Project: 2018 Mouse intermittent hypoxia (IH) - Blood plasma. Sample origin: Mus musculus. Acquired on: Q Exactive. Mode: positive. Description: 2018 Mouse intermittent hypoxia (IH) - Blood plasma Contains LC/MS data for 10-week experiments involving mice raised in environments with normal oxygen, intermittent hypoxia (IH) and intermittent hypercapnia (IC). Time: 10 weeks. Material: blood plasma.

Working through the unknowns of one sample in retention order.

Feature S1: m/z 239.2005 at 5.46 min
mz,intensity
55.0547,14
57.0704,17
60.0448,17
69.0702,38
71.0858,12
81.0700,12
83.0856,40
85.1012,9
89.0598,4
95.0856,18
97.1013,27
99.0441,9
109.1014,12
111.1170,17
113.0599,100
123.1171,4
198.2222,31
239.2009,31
Ion C15H27O2+, likely [M+H]+ of C15H26O2; structure open.
Peak formulas, by exact mass: m/z 55.0547 C4H7+ (C11H20O2 lost) | m/z 57.0704 C4H9+ (C11H18O2 lost) | m/z 69.0702 C5H9+ (C10H18O2 lost) | m/z 71.0858 C5H11+ (C10H16O2 lost) | m/z 81.0700 C6H9+ (C9H18O2 lost) | m/z 83.0856 C6H11+ (C9H16O2 lost) | m/z 85.1012 C6H13+ (C9H14O2 lost) | m/z 95.0856 C7H11+ (C8H16O2 lost) | m/z 97.1013 C7H13+ (C8H14O2 lost) | m/z 99.0441 C5H7O2+ (C10H20 lost) | m/z 109.1014 C8H13+ (C7H14O2 lost) | m/z 111.1170 C8H15+ (C7H12O2 lost) | m/z 113.0599 C6H9O2+ (C9H18 lost) | m/z 123.1171 C9H15+ (C6H12O2 lost) | m/z 239.2009 C15H27O2+ (precursor)

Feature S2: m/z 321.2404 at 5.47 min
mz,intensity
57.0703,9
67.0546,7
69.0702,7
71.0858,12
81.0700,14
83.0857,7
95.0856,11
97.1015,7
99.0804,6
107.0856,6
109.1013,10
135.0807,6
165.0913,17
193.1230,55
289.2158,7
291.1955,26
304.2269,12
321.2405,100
Tentative composition C18H34NaO3+.

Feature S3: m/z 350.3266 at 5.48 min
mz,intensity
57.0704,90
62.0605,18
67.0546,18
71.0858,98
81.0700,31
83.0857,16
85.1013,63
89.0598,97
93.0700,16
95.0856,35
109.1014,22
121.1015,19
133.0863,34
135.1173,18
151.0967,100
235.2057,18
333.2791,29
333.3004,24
[M+NH4]+ of C19H40O4; a weak lead is 2-[2-(2-tridecoxyethoxy)ethoxy]ethanol, CCCCCCCCCCCCCOCCOCCOCCO or something close to it.
Possible structures for C19H40O4 [M+NH4]+ (probability): 2-[2-(2-tridecoxyethoxy)ethoxy]ethanol, CCCCCCCCCCCCCOCCOCCOCCO (0.53) | 2-[2-[2-(11-methyldodecoxy)ethoxy]ethoxy]ethanol, CC(C)CCCCCCCCCCOCCOCCOCCO (0.07) | not listed (0.40)
Peak formulas, by exact mass: m/z 57.0704 C4H9+ | m/z 67.0546 C5H7+ | m/z 71.0858 C5H11+ | m/z 81.0700 C6H9+ | m/z 83.0857 C6H11+ | m/z 85.1013 C6H13+ | m/z 93.0700 C7H9+ | m/z 95.0856 C7H11+ | m/z 109.1014 C8H13+ | m/z 121.1015 C9H13+ | m/z 135.1173 C10H15+ | m/z 151.0967 C6H15O4+ (C13H29N lost) | m/z 333.3004 C19H41O4+ (NH3 lost)

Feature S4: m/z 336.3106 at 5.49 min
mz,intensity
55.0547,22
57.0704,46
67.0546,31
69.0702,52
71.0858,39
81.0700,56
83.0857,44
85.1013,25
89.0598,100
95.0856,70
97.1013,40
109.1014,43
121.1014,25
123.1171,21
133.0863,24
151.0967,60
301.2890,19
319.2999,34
[M+NH4]+ of C18H38O4; probably Triethylene Glycol Monododecyl Ether, CCCCCCCCCCCCOCCOCCOCCO or a near isomer.
Possible structures for C18H38O4 [M+NH4]+ (probability): Triethylene Glycol Monododecyl Ether, CCCCCCCCCCCCOCCOCCOCCO (0.44) | not listed (0.56)
Peak formulas, by exact mass: m/z 55.0547 C4H7+ | m/z 57.0704 C4H9+ | m/z 67.0546 C5H7+ | m/z 69.0702 C5H9+ | m/z 71.0858 C5H11+ | m/z 81.0700 C6H9+ | m/z 83.0857 C6H11+ | m/z 85.1013 C6H13+ | m/z 95.0856 C7H11+ | m/z 97.1013 C7H13+ | m/z 109.1014 C8H13+ | m/z 121.1014 C9H13+ | m/z 123.1171 C9H15+ | m/z 151.0967 C6H15O4+ (C12H27N lost)

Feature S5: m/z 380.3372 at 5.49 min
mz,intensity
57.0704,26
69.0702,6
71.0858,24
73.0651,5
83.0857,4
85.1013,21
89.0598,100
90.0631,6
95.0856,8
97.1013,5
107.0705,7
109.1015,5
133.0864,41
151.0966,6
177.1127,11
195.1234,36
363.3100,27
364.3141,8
[M+NH4]+ of C20H42O5; probably 3,6,9,12-Tetraoxatetracosan-1-ol, CCCCCCCCCCCCOCCOCCOCCOCCO or a near isomer.
Possible structures for C20H42O5 [M+NH4]+ (probability): 3,6,9,12-Tetraoxatetracosan-1-ol, CCCCCCCCCCCCOCCOCCOCCOCCO (0.79) | 2-[2-[2-[2-(3-methylundecoxy)ethoxy]ethoxy]ethoxy]ethanol, CCCCCCCCC(C)CCOCCOCCOCCOCCO (0.06) | not listed (0.15)
Peak formulas, by exact mass: m/z 57.0704 C4H9+ | m/z 69.0702 C5H9+ | m/z 71.0858 C5H11+ | m/z 73.0651 C4H9O+ | m/z 83.0857 C6H11+ | m/z 85.1013 C6H13+ | m/z 95.0856 C7H11+ | m/z 97.1013 C7H13+ | m/z 107.0705 C4H11O3+ | m/z 109.1015 C8H13+ | m/z 151.0966 C6H15O4+ | m/z 195.1234 C8H19O5+ (C12H27N lost) | m/z 363.3100 C20H43O5+ (NH3 lost)

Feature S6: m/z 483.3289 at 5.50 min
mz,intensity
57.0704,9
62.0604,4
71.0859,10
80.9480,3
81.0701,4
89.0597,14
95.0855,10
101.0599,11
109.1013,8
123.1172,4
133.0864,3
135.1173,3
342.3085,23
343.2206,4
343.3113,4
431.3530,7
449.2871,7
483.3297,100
Fragments with one fitting formula: 135.1173 C10H15+, 133.0864 C6H13O3+, 123.1172 C9H15+, 109.1013 C8H13+, 101.0599 C5H9O2+, 95.0855 C7H11+, 89.0597 C4H9O2+, 81.0701 C6H9+, 71.0859 C5H11+, 62.0604 C2H8NO+, 57.0704 C4H9+. Possible markers: 89.0597 (polyethylene glycol unit). Formula: undetermined. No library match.

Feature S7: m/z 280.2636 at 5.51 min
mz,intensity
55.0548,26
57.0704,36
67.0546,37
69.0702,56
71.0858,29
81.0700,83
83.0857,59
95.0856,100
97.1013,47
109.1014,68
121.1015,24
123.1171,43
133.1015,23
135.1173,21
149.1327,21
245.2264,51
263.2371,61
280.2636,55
Tentatively the lipid FA 18:2 amide (C18H33NO, [M+H]+).
Peak formulas, by exact mass: m/z 55.0548 C4H7+ | m/z 57.0704 C4H9+ | m/z 67.0546 C5H7+ | m/z 69.0702 C5H9+ | m/z 71.0858 C5H11+ | m/z 81.0700 C6H9+ (C12H25NO lost) | m/z 83.0857 C6H11+ (C12H23NO lost) | m/z 95.0856 C7H11+ (C11H23NO lost) | m/z 97.1013 C7H13+ (C11H21NO lost) | m/z 109.1014 C8H13+ (C10H21NO lost) | m/z 121.1015 C9H13+ (C9H21NO lost) | m/z 123.1171 C9H15+ (C9H19NO lost) | m/z 133.1015 C10H13+ (C8H21NO lost) | m/z 135.1173 C10H15+ (C8H19NO lost) | m/z 149.1327 C11H17+ (C7H17NO lost) | m/z 245.2264 C18H29+ (H2O + NH3 lost) | m/z 263.2371 C18H31O+ (NH3 lost) | m/z 280.2636 C18H34NO+ (precursor)

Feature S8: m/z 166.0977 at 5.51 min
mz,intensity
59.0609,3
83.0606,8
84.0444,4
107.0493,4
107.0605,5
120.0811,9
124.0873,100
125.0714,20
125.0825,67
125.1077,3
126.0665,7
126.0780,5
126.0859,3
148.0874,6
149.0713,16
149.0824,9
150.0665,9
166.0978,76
Ion C8H12N3O+, likely [M+H]+ of C8H11N3O; structure open.
Possible structures for C8H11N3O [M+H]+ (probability): N-(2,5-dimethylpyrimidin-4-yl)acetamide, CC(=O)Nc1nc(C)ncc1C (in silico) (0.09) | CC(=O)Nc1cnc(C)nc1C (in silico) (0.04) | CC(=O)Nc1nc(C)cnc1C (in silico) (0.04) | not listed (0.83)
Peak formulas, by exact mass: m/z 83.0606 C4H7N2+ (C4H5NO lost) | m/z 107.0493 C7H7O+ (CH5N3 lost) | m/z 107.0605 C6H7N2+ (C2H5NO lost) | m/z 124.0873 C6H10N3+ (C2H2O lost) | m/z 125.0714 C6H9N2O+ (C2H3N lost) | m/z 126.0665 C5H8N3O+ (C3H4 lost) | m/z 148.0874 C8H10N3+ (H2O lost) | m/z 149.0713 C8H9N2O+ (NH3 lost) | m/z 150.0665 C7H8N3O+ (CH4 lost) | m/z 166.0978 C8H12N3O+ (precursor)
